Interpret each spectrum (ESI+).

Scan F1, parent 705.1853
705.1850/100 precursor;543.1330/33 C21H28NaO15+;365.1056/24 C12H22NaO11+;544.1377/7;353.0917/6 C9H21O14+;272.0667/3;545.1356/3;366.1085/3;203.0519/2 C6H12NaO6+;281.0715/2;362.0996/1
Best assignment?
Ion formula probably C27H38NaO20+. Retention time: 18 s.

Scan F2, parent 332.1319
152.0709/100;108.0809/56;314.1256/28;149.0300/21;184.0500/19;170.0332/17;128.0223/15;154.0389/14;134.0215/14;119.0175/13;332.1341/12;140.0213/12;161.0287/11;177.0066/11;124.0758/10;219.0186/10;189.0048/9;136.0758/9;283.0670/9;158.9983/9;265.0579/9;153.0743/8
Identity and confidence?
Small ions: 152.0709 C8H10NO2+, 136.0758 C8H10NO+, 124.0758 C7H10NO+, 108.0809 C7H10N+. Tentative formulas, best first: C18H22NO3S+, score 0.28. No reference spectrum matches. Retention time: 21 s.

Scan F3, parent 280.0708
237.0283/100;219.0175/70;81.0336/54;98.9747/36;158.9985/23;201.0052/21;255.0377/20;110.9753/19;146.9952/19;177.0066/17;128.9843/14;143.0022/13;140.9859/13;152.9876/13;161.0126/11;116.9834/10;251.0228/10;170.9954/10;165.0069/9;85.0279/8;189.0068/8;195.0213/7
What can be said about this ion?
Likely metal adduct ion. Retention time: 40 s.

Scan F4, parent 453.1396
139.0389/100 C7H7O3+;123.0441/32 C7H7O2+;291.0864/27 C15H15O6+;165.0547/18 C9H9O3+;207.0654/15 C11H11O4+;147.0441/14 C9H7O2+;140.0418/8;292.0903/4
What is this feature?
Tentatively Catechin 7-O-glucopyranoside, OCC1OC(Oc2cc(O)c3c(c2)OC(c2ccc(O)c(O)c2)C(O)C3)C(O)C(O)C1O or a related isomer (C21H24O11, [M+H]+). Class: Flavonoids. Retention time: 53 s.
Structure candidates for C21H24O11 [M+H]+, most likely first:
- Catechin 7-O-glucopyranoside, OCC1OC(Oc2cc(O)c3c(c2)OC(c2ccc(O)c(O)c2)C(O)C3)C(O)C(O)C1O (0.48)
- Catechin-5-O-glucoside, OCC1OC(Oc2cc(O)cc3c2CC(O)C(c2ccc(O)c(O)c2)O3)C(O)C(O)C1O (0.17)
- Catechin 4'-O-glucopyranoside, OCC1OC(Oc2ccc(C3Oc4cc(O)cc(O)c4CC3O)cc2O)C(O)C(O)C1O (0.07)
- Catechin 3'-glucoside, OCC1OC(Oc2cc(C3Oc4cc(O)cc(O)c4CC3O)ccc2O)C(O)C(O)C1O (0.05)
- something else (0.23)

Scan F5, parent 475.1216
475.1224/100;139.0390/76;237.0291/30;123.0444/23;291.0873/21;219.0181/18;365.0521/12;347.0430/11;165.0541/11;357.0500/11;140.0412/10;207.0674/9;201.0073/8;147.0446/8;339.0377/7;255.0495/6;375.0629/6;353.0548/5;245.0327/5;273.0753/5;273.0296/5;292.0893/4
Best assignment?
Ion formula probably C21H24NaO11+. A better scan would help confirm this. Retention time: 53 s.

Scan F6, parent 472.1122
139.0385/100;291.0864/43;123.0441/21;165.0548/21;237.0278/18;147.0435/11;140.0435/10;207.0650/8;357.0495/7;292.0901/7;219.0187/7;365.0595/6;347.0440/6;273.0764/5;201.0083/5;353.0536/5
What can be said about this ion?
Small ions: 139.0385 C7H7O3+, 123.0441 C7H7O2+. No confident formula. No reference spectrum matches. Retention time: 54 s.

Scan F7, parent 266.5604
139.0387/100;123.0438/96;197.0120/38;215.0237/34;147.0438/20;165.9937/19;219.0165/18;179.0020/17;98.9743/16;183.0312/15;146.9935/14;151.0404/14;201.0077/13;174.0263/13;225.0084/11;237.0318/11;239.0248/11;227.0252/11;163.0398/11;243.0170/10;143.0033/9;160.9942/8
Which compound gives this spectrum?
No confident formula. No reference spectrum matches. Retention time: 57 s.

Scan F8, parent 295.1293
107.0493/100 C7H7O+;130.0498/33 C5H8NO3+;84.0448/27 C4H6NO+;149.0595/23 C9H9O2+;131.0492/20 C9H7O+;108.0527/8;79.0548/7 C6H7+;106.0643/6 C7H8N+
Identity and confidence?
[M+H]+ of C14H18N2O5; best candidate, uncertain: NC(CCC(=O)NC(CC(=O)O)c1ccccc1)C(=O)O. Retention time: 82 s.
Structure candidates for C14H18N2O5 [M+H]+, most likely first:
- NC(CCC(=O)NC(CC(=O)O)c1ccccc1)C(=O)O (0.63)
- Glutamylphenylalanine, NC(CCC(=O)NC(Cc1ccccc1)C(=O)O)C(=O)O (0.08)
- something else (0.29)

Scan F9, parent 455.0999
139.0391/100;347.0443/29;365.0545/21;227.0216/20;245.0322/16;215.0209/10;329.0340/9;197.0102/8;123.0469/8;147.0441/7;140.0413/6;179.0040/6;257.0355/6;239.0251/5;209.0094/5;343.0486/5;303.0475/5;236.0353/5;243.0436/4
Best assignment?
Small ions: 139.0391 C7H7O3+. Tentative formulas, best first: C19H20N4NaO6S+, score 0.24. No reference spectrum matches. Retention time: 108 s.

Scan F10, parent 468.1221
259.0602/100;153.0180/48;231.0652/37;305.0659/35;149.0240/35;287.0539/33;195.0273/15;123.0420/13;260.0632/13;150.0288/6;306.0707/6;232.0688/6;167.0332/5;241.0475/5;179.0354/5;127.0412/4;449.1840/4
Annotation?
Likely Taxifolin 7-glucoside, O=C1c2c(O)cc(OC3OC(CO)C(O)C(O)C3O)cc2OC(c2ccc(O)c(O)c2)C1O or a close isomer (C21H22O12, [M+H]+). Class: Flavonoids. The selected precursor is its M+1 isotope peak. Retention time: 121 s.

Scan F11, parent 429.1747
429.1732/100 precursor;411.1629/26 C18H28NaO9+;412.1652/6;203.0511/4;249.1066/4;267.1182/3;411.0618/2
Best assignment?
Ion formula probably C18H30NaO10+. A better scan would help confirm this. Retention time: 166 s.

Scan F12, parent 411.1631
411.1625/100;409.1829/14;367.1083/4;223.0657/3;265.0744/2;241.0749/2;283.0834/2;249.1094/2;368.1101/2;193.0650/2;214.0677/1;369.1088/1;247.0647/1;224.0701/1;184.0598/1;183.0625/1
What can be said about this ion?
Ion formula probably C18H28NaO9+. A better scan would help confirm this. Retention time: 192 s.

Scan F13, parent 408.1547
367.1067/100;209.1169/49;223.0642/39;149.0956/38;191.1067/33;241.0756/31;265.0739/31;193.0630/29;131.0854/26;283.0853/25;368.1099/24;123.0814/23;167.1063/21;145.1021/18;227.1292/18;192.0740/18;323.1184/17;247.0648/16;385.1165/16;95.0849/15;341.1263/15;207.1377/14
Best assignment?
Small ions: 149.0956 C10H13O+, 131.0854 C10H11+. No confident formula. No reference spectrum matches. Retention time: 193 s.

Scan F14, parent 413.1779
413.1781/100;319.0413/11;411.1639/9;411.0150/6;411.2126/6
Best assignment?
Ion formula probably C18H30NaO9+. A better scan would help confirm this. Retention time: 202 s.

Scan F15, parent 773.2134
319.0447/100 C15H11O8+;465.1034/25 C21H21O12+;320.0482/17;466.1078/6
Best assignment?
Tentatively Myricetin 3-(2G-rhamnosylrutinoside), CC1OC(OCC2OC(Oc3c(-c4cc(O)c(O)c(O)c4)oc4cc(O)cc(O)c4c3=O)C(OC3OC(C)C(O)C(O)C3O)C(O)C2O)C(O)C(O)C1O or a related isomer (C33H40O21, [M+H]+). Retention time: 203 s.

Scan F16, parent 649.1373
649.1376/100 precursor;331.1004/30 C12H20NaO9+;319.0457/19 C15H11O8+;347.0950/8 C12H20NaO10+;411.0247/7;435.0224/5;341.0223/5;393.0160/5;647.0931/5;342.0633/4;219.0194/4;303.0494/4 C15H11O7+;320.0478/4;332.1075/4;333.0565/3;139.0388/3 C7H7O3+;340.0249/3;503.0853/3;203.0233/2;492.0705/2;519.0379/2 C20H16NaO15+;537.0555/2
Identity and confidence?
Likely myricetin-3-rutinoside, CC1OC(OCC2OC(Oc3c(-c4cc(O)c(O)c(O)c4)oc4cc(O)cc(O)c4c3=O)C(O)C(O)C2O)C(O)C(O)C1O or a close isomer (C27H30O17, [M+Na]+). Retention time: 214 s.
Structure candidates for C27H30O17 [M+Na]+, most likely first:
- myricetin-3-rutinoside, CC1OC(OCC2OC(Oc3c(-c4cc(O)c(O)c(O)c4)oc4cc(O)cc(O)c4c3=O)C(O)C(O)C2O)C(O)C(O)C1O (0.26)
- CC1OC(OCC2OC(Oc3cc(O)c4c(=O)c(O)c(-c5cc(O)c(O)c(O)c5)oc4c3)C(O)C(O)C2O)C(O)C(O)C1O (0.07)
- something else (0.67)

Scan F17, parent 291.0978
159.0915/100 C10H11N2+;130.0652/78 C9H8N+;185.0706/60 C11H9N2O+;170.0599/50 C11H8NO+;188.0704/34 C11H10NO2+;132.0798/34 C9H10N+;227.0802/32;146.0597/27 C9H8NO+;144.0808/16 C10H10N+;245.0919/15 C13H13N2O3+;184.0758/15 C12H10NO+;142.0652/13 C10H8N+;200.0699/13 C12H10NO2+;158.0838/11 C10H10N2+•;157.0744/10;160.0926/9;118.0633/8;189.0743/7;160.0782/7;171.0632/6;187.0878/5;131.0649/5
What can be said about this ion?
[M+H]+ of C14H14N2O5; best candidate, uncertain: Malonyltryptophan, O=C(O)CC(=O)NC(Cc1c[nH]c2ccccc12)C(=O)O. Class: Carboxylic acids and derivatives. Retention time: 216 s.
Structure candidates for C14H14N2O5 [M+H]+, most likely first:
- Malonyltryptophan, O=C(O)CC(=O)NC(Cc1c[nH]c2ccccc12)C(=O)O (0.67)
- something else (0.33)

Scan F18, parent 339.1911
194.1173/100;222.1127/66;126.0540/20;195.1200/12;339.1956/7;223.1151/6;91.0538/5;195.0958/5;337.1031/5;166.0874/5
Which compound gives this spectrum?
Tentative formulas, best first: C17H27N2O5+, score 0.12. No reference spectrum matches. Retention time: 217 s.

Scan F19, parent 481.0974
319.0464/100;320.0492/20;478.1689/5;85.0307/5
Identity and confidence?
Ion formula C21H21O13+; adduct and structure open. A better scan would help confirm this. Retention time: 217 s.

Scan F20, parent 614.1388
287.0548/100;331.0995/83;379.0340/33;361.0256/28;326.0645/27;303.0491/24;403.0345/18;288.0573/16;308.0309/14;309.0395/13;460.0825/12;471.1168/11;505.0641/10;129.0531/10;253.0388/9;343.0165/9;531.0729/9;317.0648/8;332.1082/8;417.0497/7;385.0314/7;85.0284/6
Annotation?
Small ions: 85.0284 C4H5O2+. No confident formula. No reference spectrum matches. Retention time: 233 s.

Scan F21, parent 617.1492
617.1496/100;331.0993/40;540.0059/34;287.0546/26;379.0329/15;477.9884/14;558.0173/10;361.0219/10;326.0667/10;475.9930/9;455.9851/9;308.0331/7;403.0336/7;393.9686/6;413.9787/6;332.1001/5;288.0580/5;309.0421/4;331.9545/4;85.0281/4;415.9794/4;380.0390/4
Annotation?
C27H30NaO15+; most likely C27H30O15 as [M+Na]+. No structure assigned. Retention time: 233 s.

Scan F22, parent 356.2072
161.0968/100 C11H13O+;147.0806/56 C10H11O+;189.0914/43 C12H13O2+;119.0865/39;86.0960/28 C5H12N+;133.1007/24 C10H13+;132.1016/21 C6H14NO2+;143.0859/18 C11H11+;105.0695/15 C8H9+;292.1887/14;129.0686/13;91.0536/13 C7H7+;274.1802/11 C17H24NO2+;162.0965/10;190.0901/8;179.1053/6;117.0715/6;128.0629/6;134.1012/5;148.0817/5;171.0785/5;133.0643/4 C9H9O+
Annotation?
C18H30NO6+; most likely C18H29NO6 as [M+H]+. No structure assigned. Class: Carboxylic acids and derivatives. Retention time: 257 s.

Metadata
Source given for the study: food metagenome
Acquired on: maXis
Preparation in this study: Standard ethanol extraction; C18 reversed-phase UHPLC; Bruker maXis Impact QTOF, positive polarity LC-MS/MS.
Study design: Global FoodOmics survey of grain, nut, seed and legume foods, each extracted with ethanol and profiled by untargeted LC-MS/MS. The runs compare food types; no intervention is applied.
Method: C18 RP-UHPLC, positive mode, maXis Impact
Material: adzuki bean
Extract: ethanol
Title: GFOP - Food - Plate11 grain nut
